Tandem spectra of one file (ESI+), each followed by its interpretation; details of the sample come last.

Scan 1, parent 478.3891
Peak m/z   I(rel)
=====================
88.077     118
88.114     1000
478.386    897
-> Ion formula probably C29H52NO4+. A better scan would help confirm this. It comes off at 9.0 min.

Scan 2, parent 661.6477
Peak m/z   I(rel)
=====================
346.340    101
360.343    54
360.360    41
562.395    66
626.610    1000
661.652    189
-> Ion formula probably C44H85O3+. Another ion of the same compound would help confirm this. It comes off at 9.0 min.

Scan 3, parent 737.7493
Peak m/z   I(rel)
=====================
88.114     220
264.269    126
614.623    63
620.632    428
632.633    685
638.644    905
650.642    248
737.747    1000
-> Candidate ion formulas, none certain: C47H97N2O3+, score 0.38. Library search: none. It comes off at 8.8 min.

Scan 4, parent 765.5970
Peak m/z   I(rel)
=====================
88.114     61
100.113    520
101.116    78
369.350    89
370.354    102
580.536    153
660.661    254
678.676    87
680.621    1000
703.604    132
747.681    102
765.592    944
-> Ion formula probably C47H82NaO6+. Another ion of the same compound would help confirm this. It comes off at 9.2 min.

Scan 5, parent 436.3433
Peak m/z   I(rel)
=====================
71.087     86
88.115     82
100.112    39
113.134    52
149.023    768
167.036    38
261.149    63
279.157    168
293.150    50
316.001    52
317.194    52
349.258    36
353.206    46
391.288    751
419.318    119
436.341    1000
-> Ion formula probably C26H46NO4+. This spectrum alone may not be enough to confirm it. It comes off at 8.9 min.

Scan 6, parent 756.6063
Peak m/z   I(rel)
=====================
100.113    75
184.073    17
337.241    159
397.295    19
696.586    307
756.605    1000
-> Mass differences fit C2H4O2 to 696.586. Small ions: 100.113 C6H14N+. Formula: undetermined. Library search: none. It comes off at 9.2 min.

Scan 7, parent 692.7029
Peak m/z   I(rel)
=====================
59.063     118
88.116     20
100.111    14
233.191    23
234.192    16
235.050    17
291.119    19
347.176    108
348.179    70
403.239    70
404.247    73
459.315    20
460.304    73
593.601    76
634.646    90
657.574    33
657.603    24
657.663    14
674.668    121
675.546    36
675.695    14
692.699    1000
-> Small ions: 100.111 C6H14N+. Formula: undetermined. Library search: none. It comes off at 9.0 min.

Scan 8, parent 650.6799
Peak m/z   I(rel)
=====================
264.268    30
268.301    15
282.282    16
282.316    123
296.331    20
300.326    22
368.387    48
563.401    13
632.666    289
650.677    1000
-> Ion C43H88NO2+, likely [M+H]+ of C43H87NO2; structure open. It comes off at 9.4 min.

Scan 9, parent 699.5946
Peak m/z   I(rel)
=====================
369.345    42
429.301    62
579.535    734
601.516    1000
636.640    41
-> Reads as inorganic or metal-containing ion. (p = 0.80). It comes off at 9.0 min.

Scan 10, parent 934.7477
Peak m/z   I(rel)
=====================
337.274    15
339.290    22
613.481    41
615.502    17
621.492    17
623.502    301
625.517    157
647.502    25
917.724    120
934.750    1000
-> Ion C59H100NO7+, likely [M+NH4]+ of C59H96O7; structure open. Class: Glycerolipids. (p = 0.89). It comes off at 9.5 min.
Peaks:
- 337.274: C21H37O3+
- 339.290: C21H39O3+
- 613.481: C39H65O5+
- 623.502: C41H67O4+
- 625.517: C41H69O4+
- 647.502: C43H67O4+
- 917.724: C59H97O7+ (loss of NH3)
- 934.750: C59H100NO7+ precursor

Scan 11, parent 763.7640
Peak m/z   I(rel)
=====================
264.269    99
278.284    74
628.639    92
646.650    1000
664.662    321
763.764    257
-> Ion C49H99N2O3+, likely [M+NH4]+ of C49H95NO3; structure open. (p = 0.75). It comes off at 9.0 min.
Peaks:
- 264.269: C18H34N+
- 278.284: C19H36N+
- 646.650: C43H84NO2+
- 664.662: C43H86NO3+ (loss of C6H13N)
- 763.764: C49H99N2O3+ precursor

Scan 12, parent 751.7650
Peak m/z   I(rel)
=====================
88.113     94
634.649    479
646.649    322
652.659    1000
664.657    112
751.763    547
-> Candidate ion formulas, none certain: C48H99N2O3+, score 0.39. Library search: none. It comes off at 9.0 min.

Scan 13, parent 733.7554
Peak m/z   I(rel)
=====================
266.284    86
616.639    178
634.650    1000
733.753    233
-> Candidate ion formulas, none certain: C48H97N2O2+, score 0.46. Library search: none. It comes off at 8.9 min.

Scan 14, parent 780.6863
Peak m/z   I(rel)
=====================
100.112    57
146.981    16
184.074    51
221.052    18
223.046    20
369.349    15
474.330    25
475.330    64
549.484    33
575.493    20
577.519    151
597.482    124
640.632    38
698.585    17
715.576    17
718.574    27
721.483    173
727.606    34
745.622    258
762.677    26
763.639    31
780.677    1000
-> Mass differences fit H2O to 762.677. Small ions: 100.112 C6H14N+. Formula: undetermined. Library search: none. It comes off at 9.2 min.

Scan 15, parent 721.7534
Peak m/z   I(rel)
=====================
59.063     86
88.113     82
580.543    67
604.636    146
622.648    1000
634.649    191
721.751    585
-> Small ions: 88.113 C5H14N+. Candidate ion formulas, none certain: C47H97N2O2+, score 0.36. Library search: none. It comes off at 9.0 min.

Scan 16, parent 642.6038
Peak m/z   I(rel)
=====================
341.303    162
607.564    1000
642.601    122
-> Ion formula probably C39H80NO5+. It comes off at 8.8 min.
Peaks:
- 341.303: C21H41O3+
- 607.564: C39H75O4+ (loss of H2O + NH3)
- 642.601: C39H80NO5+ precursor

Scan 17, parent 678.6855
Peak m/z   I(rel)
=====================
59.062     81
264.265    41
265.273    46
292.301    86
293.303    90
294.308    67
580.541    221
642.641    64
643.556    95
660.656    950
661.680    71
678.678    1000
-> Reads as inorganic or metal-containing ion. A better scan would help confirm this. (p = 0.74). It comes off at 8.8 min.

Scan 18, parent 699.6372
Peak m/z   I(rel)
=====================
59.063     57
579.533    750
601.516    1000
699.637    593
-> Reads as inorganic or metal-containing ion. (p = 0.80). It comes off at 9.3 min.

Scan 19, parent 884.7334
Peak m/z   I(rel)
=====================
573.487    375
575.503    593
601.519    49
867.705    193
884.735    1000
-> Ion formula probably C55H98NO7+. It comes off at 9.5 min.
Peaks:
- 573.487: C37H65O4+
- 575.503: C37H67O4+
- 601.519: C39H69O4+
- 867.705: C55H95O7+ (loss of NH3)
- 884.735: C55H98NO7+ precursor

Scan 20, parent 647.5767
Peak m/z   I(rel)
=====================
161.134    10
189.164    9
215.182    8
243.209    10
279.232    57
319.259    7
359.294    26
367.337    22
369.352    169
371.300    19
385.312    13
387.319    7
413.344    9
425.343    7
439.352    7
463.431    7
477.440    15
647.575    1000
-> Tentatively the lipid CE 18:3 (C45H74O2, [M+H]+). (p = 0.51). It comes off at 9.2 min.
Peaks:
- 189.164: C14H21+
- 279.232: C18H31O2+
- 359.294: C24H39O2+
- 367.337: C27H43+
- 369.352: C27H45+
- 385.312: C26H41O2+
- 425.343: C29H45O2+
- 463.431: C34H55+
- 647.575: C45H75O2+ precursor

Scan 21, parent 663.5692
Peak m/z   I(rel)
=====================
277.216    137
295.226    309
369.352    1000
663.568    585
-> Ion C45H75O3+, likely [M+H]+ of C45H74O3; structure open. (p = 1.00). It comes off at 9.3 min.
Ranked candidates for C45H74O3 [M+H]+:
- CCCCCc1oc(CCCCCCC(=O)OC2CCC3(C)C(=CCC4C3CCC3(C)C(C(C)CCCC(C)C)CCC43)C2)c(C)c1C, p=14%
- not listed, p=86%
Peaks:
- 277.216: C18H29O2+
- 295.226: C18H31O3+
- 369.352: C27H45+
- 663.568: C45H75O3+ precursor

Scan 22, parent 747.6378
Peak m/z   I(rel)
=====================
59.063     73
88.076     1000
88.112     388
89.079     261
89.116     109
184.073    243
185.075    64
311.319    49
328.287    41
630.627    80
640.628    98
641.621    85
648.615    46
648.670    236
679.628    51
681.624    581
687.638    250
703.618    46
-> Ion formula probably C49H83N2O3+. Another ion of the same compound would help confirm this. It comes off at 9.2 min.

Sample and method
Sample origin: Homo sapiens
Clinical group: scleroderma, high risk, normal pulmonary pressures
Material: plasma
Treatment: peak exercise
Method: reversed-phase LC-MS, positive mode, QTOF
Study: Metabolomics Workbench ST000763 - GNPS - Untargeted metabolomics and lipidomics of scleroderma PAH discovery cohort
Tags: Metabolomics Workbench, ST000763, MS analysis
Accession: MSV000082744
